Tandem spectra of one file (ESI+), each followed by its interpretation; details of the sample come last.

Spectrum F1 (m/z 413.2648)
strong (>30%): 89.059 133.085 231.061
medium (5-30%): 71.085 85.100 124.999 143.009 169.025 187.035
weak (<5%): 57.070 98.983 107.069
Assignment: [M+H]+ of C19H41O7P; a weak lead is 2-[2-(2-tridecoxyethoxy)ethoxy]ethyl dihydrogen phosphate, CCCCCCCCCCCCCOCCOCCOCCOP(=O)(O)O or something close to it. Likely class: Organic phosphoric acids and derivatives. RT = 580 s.
Assigned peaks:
m/z 71.085 C5H11+
m/z 85.100 C6H13+
m/z 89.059 C4H9O2+
m/z 107.069 C4H11O3+
m/z 124.999 C2H6O4P+
m/z 143.009 C2H8O5P+
m/z 169.025 C4H10O5P+
m/z 187.035 C4H12O6P+
m/z 231.061 C6H16O7P+ loss of C13H26
Structure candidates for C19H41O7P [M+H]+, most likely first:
2-[2-(2-tridecoxyethoxy)ethoxy]ethyl dihydrogen phosphate, CCCCCCCCCCCCCOCCOCCOCCOP(=O)(O)O, p=37%
CC(C)CCCCCCCCCCOCCOCCOCCOP(=O)(O)O, p=23%
CCCCCCCCCCCCCOP(=O)(O)OCCOCCOCCO, p=3%
none of these, p=37%

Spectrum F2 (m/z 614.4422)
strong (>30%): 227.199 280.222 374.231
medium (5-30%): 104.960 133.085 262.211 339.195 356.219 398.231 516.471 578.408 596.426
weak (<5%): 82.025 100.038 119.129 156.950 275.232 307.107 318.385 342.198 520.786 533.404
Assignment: Ion formula probably C32H65NNaO6S+. RT = 586 s.
Assigned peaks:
m/z 104.960 H2NaO3S+
m/z 227.199 C14H27O2+
m/z 262.211 C15H29NNaO+
m/z 275.232 C17H32NaO+
m/z 280.222 C15H31NNaO2+
m/z 339.195 C17H32NaO3S+
m/z 356.219 C17H35NNaO3S+
m/z 398.231 C19H37NNaO4S+
m/z 516.471 C32H63NNaO2+ loss of H2O4S
m/z 596.426 C32H63NNaO5S+ loss of H2O
Structure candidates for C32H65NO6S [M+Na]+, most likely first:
CC(C)CCCCCCCCCCCC(O)C(CS(=O)(=O)O)NC(=O)C(O)CCCCCCCCCCC(C)C, p=16%
none of these, p=84%

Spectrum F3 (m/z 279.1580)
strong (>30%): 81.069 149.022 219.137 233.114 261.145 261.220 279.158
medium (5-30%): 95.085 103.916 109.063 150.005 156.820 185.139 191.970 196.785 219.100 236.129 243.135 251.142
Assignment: Likely formula C16H22O4 ([M+H]+, ion C16H23O4+). Likely class: Benzene and substituted derivatives. RT = 584 s.
Assigned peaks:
m/z 81.069 C6H9+ loss of C10H14O4
m/z 95.085 C7H11+ loss of C9H12O4
m/z 109.063 C7H9O+ loss of C9H14O3
m/z 149.022 C8H5O3+ loss of C8H18O
m/z 219.100 C13H15O3+ loss of C3H8O
m/z 219.137 C14H19O2+ loss of C2H4O2
m/z 233.114 C14H17O3+ loss of C2H6O
m/z 243.135 C16H19O2+ loss of 2 H2O
m/z 261.145 C16H21O3+ loss of H2O
m/z 279.158 precursor

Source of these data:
Source given for the study: environmental samples
Mass spectrometer: LTQ Orbitrap Elite
Run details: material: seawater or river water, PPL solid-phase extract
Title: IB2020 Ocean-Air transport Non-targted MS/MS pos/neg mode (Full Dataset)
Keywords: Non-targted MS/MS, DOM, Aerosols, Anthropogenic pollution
